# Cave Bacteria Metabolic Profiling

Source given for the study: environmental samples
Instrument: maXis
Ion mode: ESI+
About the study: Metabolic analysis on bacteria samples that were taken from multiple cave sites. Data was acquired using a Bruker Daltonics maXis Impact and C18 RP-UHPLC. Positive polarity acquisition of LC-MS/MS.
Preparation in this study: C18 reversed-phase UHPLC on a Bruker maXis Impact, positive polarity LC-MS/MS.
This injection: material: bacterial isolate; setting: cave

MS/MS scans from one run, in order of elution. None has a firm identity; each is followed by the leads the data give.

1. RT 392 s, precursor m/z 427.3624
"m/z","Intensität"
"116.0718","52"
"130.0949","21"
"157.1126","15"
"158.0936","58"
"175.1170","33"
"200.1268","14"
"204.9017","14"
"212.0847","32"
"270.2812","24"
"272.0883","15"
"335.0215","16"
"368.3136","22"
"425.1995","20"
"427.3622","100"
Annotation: Tentative composition C23H47N4O3+.

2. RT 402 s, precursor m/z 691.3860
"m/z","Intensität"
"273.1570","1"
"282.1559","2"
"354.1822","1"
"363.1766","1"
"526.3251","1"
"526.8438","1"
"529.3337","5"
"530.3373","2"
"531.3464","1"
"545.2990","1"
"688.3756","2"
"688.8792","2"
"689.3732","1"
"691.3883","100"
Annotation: Tentative composition C32H60NaO14+.
Fragment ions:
- 691.3883: C32H60NaO14+ (precursor)
- 545.2990: C25H46NaO11+
- 531.3464: C26H52NaO9+
- 529.3337: C26H50NaO9+

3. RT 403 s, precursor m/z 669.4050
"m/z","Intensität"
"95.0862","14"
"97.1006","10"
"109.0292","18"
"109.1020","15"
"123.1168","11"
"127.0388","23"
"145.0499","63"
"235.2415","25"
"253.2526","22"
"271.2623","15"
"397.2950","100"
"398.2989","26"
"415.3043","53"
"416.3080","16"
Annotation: Tentative composition C32H61O14+.
Fragment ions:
- 415.3043: C23H43O6+
- 397.2950: C23H41O5+
- 271.2623: C17H35O2+
- 253.2526: C17H33O+
- 235.2415: C17H31+
- 145.0499: C6H9O4+
- 127.0388: C6H7O3+
- 123.1168: C9H15+
- 109.1020: C8H13+
- 109.0292: C6H5O2+
- 97.1006: C7H13+
- 95.0862: C7H11+

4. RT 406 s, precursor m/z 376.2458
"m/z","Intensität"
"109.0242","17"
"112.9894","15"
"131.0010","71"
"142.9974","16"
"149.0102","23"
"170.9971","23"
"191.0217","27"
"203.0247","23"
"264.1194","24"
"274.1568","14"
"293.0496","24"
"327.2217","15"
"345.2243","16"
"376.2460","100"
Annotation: Tentative composition C20H35NNaO4+. Another ion of the same compound would help confirm this.

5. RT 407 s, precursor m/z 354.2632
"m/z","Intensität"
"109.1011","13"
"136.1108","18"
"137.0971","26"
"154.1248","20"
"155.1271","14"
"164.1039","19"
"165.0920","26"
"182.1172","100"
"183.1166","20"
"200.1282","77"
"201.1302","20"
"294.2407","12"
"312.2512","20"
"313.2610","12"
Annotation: Ion formula C20H36NO4+; adduct and structure open. This scan alone may not settle the call.
Fragment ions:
- 312.2512: C18H34NO3+ (C2H2O lost)
- 294.2407: C18H32NO2+ (C2H4O2 lost)
- 200.1282: C10H18NO3+
- 183.1166: C14H15+
- 182.1172: C10H16NO2+
- 165.0920: C10H13O2+
- 137.0971: C9H13O+
- 136.1108: C9H14N+
- 109.1011: C8H13+

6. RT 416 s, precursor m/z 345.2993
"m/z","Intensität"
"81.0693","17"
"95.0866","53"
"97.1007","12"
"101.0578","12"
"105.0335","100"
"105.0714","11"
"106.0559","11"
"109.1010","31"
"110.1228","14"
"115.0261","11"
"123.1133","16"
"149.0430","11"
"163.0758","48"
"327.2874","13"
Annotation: Tentative composition C20H41O4+.

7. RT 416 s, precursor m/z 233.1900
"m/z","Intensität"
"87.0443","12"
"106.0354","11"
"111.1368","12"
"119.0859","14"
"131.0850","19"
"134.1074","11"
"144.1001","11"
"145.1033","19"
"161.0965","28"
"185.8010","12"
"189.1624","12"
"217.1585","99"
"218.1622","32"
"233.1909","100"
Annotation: Tentative composition C16H25O+.

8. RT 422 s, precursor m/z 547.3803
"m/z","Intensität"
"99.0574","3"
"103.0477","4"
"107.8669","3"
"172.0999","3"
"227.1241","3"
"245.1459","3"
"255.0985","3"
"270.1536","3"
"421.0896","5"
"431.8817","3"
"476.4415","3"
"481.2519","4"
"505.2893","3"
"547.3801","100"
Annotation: Tentative composition C27H56NaO9+. Another ion of the same compound would help confirm this.

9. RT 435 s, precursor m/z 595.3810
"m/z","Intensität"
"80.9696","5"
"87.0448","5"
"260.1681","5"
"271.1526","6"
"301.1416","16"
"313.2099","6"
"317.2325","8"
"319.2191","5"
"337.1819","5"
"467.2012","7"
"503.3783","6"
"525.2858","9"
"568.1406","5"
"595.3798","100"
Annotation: Small ions: 87.0448 C4H7O2+.

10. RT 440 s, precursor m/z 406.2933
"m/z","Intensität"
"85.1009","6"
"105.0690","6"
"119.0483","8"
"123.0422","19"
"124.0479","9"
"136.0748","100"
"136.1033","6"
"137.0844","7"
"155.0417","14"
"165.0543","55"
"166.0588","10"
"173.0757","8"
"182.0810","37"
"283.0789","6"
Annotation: Tentatively Tyr-C15:0, CCCCCCCCCCCCCCC(=O)NC(Cc1ccc(O)cc1)C(=O)O or a related isomer (C24H39NO4, [M+H]+). This scan alone may not settle the call.
Fragment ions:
- 182.0810: C9H12NO3+
- 165.0543: C9H9O3+
- 136.0748: C8H10NO+
- 119.0483: C8H7O+
- 105.0690: C8H9+
- 85.1009: C6H13+
Chance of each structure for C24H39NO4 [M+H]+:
- 19% Tyr-C15:0, CCCCCCCCCCCCCCC(=O)NC(Cc1ccc(O)cc1)C(=O)O
- 4% methyl 3-(4-hydroxyphenyl)-2-(tetradecanoylamino)propanoate, CCCCCCCCCCCCCC(=O)NC(Cc1ccc(O)cc1)C(=O)OC
- 77% something else

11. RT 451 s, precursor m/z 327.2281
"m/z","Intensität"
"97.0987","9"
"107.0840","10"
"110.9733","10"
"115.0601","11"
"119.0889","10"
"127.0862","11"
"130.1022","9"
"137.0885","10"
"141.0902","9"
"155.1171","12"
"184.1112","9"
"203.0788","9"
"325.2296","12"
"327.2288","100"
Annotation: Ion formula C20H32NaO2+; adduct and structure open. Another ion of the same compound would help confirm this.

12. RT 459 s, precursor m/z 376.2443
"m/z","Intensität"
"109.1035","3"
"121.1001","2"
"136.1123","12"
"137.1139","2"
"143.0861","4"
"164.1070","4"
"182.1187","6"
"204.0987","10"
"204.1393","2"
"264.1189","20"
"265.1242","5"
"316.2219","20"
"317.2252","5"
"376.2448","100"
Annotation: Tentative composition C20H35NNaO4+.
Fragment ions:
- 376.2448: C20H35NNaO4+ (precursor)
- 316.2219: C18H31NNaO2+ (C2H4O2 lost)
- 264.1189: C12H19NNaO4+
- 204.1393: C13H18NO+
- 204.0987: C10H15NNaO2+
- 182.1187: C10H16NO2+
- 164.1070: C10H14NO+
- 143.0861: C11H11+
- 136.1123: C9H14N+

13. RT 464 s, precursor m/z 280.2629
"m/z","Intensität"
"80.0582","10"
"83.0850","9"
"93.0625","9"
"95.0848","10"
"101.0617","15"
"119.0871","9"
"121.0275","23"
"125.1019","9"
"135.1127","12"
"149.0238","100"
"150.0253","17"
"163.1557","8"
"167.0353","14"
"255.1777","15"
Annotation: Small ions: 83.0850 C6H11+.

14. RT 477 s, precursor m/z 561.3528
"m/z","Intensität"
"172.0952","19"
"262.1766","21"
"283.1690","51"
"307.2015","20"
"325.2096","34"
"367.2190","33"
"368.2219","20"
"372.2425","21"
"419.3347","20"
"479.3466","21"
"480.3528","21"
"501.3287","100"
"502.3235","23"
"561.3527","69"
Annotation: Precursor loses C2H4O2 to 501.3287.

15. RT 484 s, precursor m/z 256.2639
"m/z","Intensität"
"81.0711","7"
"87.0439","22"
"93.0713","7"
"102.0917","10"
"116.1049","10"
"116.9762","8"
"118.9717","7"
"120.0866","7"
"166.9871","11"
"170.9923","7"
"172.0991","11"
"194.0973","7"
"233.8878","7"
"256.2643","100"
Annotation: Tentative composition C16H34NO+. This scan alone may not settle the call.

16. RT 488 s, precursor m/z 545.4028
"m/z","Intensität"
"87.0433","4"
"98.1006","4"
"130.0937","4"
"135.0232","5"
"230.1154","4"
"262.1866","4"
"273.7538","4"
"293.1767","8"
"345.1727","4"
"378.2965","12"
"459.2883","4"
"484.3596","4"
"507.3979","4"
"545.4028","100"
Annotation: Tentative composition C28H58NaO8+. Another ion of the same compound would help confirm this.

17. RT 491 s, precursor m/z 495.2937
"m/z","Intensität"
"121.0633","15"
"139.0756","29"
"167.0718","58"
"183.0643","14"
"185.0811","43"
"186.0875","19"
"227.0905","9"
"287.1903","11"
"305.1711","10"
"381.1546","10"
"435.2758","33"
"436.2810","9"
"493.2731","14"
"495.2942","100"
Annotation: Precursor loses C2H4O2 to 435.2758. Candidate ion formulas, none certain: C25H44NaO8+ (score 0.11, explains 92%).

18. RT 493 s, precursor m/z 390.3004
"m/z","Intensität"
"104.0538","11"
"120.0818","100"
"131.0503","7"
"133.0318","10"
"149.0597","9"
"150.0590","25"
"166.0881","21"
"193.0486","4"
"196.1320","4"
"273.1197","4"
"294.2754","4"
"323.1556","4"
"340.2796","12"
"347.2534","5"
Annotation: [M+H]+ of C24H39NO3; probably Phe-C15:0, CCCCCCCCCCCCCCC(=O)NC(Cc1ccccc1)C(=O)O or a near isomer. Likely class: Carboxylic acids and derivatives.
Fragment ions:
- 196.1320: C11H18NO2+
- 166.0881: C9H12NO2+
- 149.0597: C9H9O2+
- 131.0503: C9H7O+
- 120.0818: C8H10N+
Chance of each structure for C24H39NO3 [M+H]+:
- 32% Phe-C15:0, CCCCCCCCCCCCCCC(=O)NC(Cc1ccccc1)C(=O)O
- 3% methyl 3-phenyl-2-(tetradecanoylamino)propanoate, CCCCCCCCCCCCCC(=O)NC(Cc1ccccc1)C(=O)OC
- 65% something else

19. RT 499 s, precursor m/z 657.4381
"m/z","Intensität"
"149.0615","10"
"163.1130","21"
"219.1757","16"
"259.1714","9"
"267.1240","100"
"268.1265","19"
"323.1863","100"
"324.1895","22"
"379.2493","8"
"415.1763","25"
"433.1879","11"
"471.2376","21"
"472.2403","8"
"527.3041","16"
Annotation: [M+H]+ of C39H60O8; best candidate, uncertain: CC(C)(C)c1cc(CCC(=O)OCC(CO)(CO)COC(=O)CCc2cc(C(C)(C)C)c(O)c(C(C)(C)C)c2)cc(C(C)(C)C)c1O. Likely class: Benzene and substituted derivatives.
Fragment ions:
- 527.3041: C31H43O7+
- 471.2376: C27H35O7+
- 433.1879: C23H29O8+
- 415.1763: C23H27O7+
- 379.2493: C22H35O5+
- 323.1863: C18H27O5+
- 267.1240: C14H19O5+
- 259.1714: C17H23O2+
- 219.1757: C15H23O+
- 163.1130: C11H15O+
- 149.0615: C9H9O2+
Chance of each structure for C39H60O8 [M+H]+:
- 64% CC(C)(C)c1cc(CCC(=O)OCC(CO)(CO)COC(=O)CCc2cc(C(C)(C)C)c(O)c(C(C)(C)C)c2)cc(C(C)(C)C)c1O
- 7% CC(C)(C)c1cc(CCC(=O)OCC(C)(COC(=O)CCc2cc(C(C)(C)C)c(O)c(C(C)(C)C)c2)C(O)O)cc(C(C)(C)C)c1O
- 29% something else

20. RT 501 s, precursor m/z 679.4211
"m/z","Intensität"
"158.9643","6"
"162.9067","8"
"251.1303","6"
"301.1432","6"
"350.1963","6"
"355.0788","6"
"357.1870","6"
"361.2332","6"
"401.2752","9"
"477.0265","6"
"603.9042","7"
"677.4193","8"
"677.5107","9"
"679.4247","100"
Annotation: Tentative composition C39H60NaO8+. Another ion of the same compound would help confirm this.

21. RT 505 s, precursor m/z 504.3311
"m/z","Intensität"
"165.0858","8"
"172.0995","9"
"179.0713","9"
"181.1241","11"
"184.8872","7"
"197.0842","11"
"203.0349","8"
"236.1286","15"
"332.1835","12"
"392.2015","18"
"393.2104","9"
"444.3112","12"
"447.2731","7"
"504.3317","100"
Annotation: Likely formula C27H47NO6 ([M+Na]+, ion C27H47NNaO6+). This scan alone may not settle the call.
Fragment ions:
- 504.3317: C27H47NNaO6+ (precursor)
- 447.2731: C24H40NaO6+ (C3H7N lost)
- 392.2015: C19H31NNaO6+
- 332.1835: C17H27NNaO4+
- 203.0349: C11H7O4+
- 181.1241: C11H17O2+
- 179.0713: C10H11O3+

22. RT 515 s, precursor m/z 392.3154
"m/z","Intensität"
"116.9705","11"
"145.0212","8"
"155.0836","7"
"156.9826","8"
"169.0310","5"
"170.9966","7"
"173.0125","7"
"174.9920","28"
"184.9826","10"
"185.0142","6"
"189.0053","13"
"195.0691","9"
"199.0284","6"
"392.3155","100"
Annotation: Tentative composition C22H43NNaO3+. Another ion of the same compound would help confirm this.

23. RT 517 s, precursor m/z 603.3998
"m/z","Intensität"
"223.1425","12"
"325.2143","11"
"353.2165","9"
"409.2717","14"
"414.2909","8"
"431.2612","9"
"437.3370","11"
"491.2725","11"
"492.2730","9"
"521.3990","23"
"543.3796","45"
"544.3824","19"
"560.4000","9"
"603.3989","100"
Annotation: Precursor loses C2H4O2 to 543.3796.

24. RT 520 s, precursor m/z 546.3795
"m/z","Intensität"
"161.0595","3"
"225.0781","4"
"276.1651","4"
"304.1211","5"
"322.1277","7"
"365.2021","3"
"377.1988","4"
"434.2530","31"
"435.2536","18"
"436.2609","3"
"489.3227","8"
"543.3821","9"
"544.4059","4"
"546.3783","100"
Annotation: Candidate ion formulas, none certain: C32H52NO6+ (score 0.20, explains 60%).

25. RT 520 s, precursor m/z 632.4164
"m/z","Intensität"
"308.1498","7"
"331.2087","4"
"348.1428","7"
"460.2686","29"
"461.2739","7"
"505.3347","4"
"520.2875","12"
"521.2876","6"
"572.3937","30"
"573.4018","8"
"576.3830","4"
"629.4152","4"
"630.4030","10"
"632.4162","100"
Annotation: Tentative composition C34H59NNaO8+.
Fragment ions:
- 632.4162: C34H59NNaO8+ (precursor)
- 576.3830: C31H55NNaO7+ (C3H4O lost)
- 572.3937: C32H55NNaO6+ (C2H4O2 lost)
- 520.2875: C26H43NNaO8+
- 460.2686: C24H39NNaO6+
- 348.1428: C16H23NNaO6+

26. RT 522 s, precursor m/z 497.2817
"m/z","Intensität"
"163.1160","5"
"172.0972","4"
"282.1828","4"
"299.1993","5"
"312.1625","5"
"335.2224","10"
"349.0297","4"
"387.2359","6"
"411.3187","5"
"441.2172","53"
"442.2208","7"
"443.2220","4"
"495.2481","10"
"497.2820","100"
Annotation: Likely formula C28H43O4P ([M+Na]+, ion C28H43NaO4P+). Likely class: Organic phosphoric acids and derivatives. Another ion of the same compound would help confirm this.
Fragment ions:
- 497.2820: C28H43NaO4P+ (precursor)
- 441.2172: C24H35NaO4P+ (C4H8 lost)

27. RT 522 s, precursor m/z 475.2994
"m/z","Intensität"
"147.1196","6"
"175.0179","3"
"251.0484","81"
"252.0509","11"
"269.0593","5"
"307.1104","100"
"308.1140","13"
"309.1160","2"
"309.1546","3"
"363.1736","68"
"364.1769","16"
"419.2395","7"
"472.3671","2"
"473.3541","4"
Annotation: Likely formula C28H43O4P ([M+H]+, ion C28H44O4P+). Likely class: Organic phosphoric acids and derivatives.
Fragment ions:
- 419.2395: C24H36O4P+ (C4H8 lost)
- 363.1736: C20H28O4P+
- 307.1104: C16H20O4P+
Chance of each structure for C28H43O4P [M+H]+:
- 30% bis(2,4-ditert-butylphenyl) hydrogen phosphate, CC(C)(C)c1ccc(OP(=O)(O)Oc2ccc(C(C)(C)C)cc2C(C)(C)C)c(C(C)(C)C)c1
- 7% bis(2,6-ditert-butylphenyl) hydrogen phosphate, CC(C)(C)c1cccc(C(C)(C)C)c1OP(=O)(O)Oc1c(C(C)(C)C)cccc1C(C)(C)C
- 4% CC(C)(C)CC(C)(C)c1ccc(OP(=O)(O)Oc2ccc(C(C)(C)CC(C)(C)C)cc2)cc1
- 3% bis(3,5-ditert-butylphenyl) hydrogen phosphate, CC(C)(C)c1cc(OP(=O)(O)Oc2cc(C(C)(C)C)cc(C(C)(C)C)c2)cc(C(C)(C)C)c1
- 56% something else

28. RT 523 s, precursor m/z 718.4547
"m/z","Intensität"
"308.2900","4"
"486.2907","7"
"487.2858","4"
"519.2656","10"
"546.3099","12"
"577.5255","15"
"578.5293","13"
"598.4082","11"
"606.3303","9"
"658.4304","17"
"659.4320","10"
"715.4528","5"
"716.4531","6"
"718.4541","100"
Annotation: Precursor loses C2H4O2 to 658.4304.

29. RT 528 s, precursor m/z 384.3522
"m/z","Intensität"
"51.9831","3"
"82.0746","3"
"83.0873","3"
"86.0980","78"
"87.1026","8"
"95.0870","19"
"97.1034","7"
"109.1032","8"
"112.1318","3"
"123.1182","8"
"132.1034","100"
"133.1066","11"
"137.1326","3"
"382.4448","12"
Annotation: Small ions: 123.1182 C9H15+, 95.0870 C7H11+, 86.0980 C5H12N+.
